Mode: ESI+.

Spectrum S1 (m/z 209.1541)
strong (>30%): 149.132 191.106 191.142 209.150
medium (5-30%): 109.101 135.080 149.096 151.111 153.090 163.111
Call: Neutral losses: H2O to 191.142, C2H6O to 163.111, C4H8 to 153.090, C2H4O2 to 149.132. By mass alone: 163.111 C11H15O+, 153.090 C9H13O2+, 151.111 C10H15O+, 149.132 C11H17+, 149.096 C10H13O+, 135.080 C9H11O+, 109.101 C8H13+. Formula: undetermined. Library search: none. Retention 5.9 min.

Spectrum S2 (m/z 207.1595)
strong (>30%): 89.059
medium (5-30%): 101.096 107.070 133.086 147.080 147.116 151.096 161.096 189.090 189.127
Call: Neutral losses: C4H8 to 151.096. By mass alone: 151.096 C6H15O4+, 147.116 C11H15+, 133.086 C6H13O3+, 107.070 C4H11O3+, 101.096 C6H13O+, 89.059 C4H9O2+. Possible markers: 133.086 (polyethylene glycol unit), 89.059 (polyethylene glycol unit). Formula: undetermined. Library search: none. Retention 4.7 min.

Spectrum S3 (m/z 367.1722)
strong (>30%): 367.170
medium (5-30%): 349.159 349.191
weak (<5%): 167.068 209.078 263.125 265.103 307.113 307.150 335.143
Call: Ion formula probably C17H28NaO7+. This ion alone may not settle the call. Confidence 0.58. Retention 5.6 min.
Peak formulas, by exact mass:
- 167.068: C7H12NaO3+
- 209.078: C9H14NaO4+
- 263.125: C13H20NaO4+
- 265.103: C12H18NaO5+
- 307.113: C14H20NaO6+
- 307.150: C15H24NaO5+
- 367.170: C17H28NaO7+ precursor

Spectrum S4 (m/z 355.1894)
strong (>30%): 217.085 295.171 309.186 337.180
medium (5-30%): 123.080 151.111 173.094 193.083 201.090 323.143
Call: The ion is C22H27O4+. Retention 5.8 min.

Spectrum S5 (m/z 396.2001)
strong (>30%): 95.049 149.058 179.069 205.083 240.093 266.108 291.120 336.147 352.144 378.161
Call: Ion formula probably C20H30NO7+. This ion alone may not settle the call. Retention 5.3 min.

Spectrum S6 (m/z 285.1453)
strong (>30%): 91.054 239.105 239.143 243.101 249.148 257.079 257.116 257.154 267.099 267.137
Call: Ion formula probably C16H22NaO3+. A better scan would help confirm this. Retention 5.4 min.

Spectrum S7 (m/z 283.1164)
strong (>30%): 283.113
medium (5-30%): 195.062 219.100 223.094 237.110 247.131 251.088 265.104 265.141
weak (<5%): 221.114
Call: Ion formula probably C12H20NaO6+. Confidence 0.74. Retention 3.7 min.
Peak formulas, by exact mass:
- 195.062: C8H12NaO4+
- 221.114: C11H18NaO3+
- 223.094: C10H16NaO4+
- 251.088: C11H16NaO5+
- 265.104: C12H18NaO5+
- 283.113: C12H20NaO6+ precursor

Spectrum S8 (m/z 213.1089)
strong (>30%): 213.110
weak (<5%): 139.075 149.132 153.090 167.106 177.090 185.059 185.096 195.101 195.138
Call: Formula: undetermined. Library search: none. Retention 5.0 min.

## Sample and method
Source given for the study: environmental samples
Instrument: LTQ Orbitrap Elite
Sample metadata: material: aerosol; latitude and longitude as deposited: 32.58 N, 117.13 W; setting: coastal air; site: Imperial Beach; method: LC-MS/MS positive mode, LTQ Orbitrap Elite
Project: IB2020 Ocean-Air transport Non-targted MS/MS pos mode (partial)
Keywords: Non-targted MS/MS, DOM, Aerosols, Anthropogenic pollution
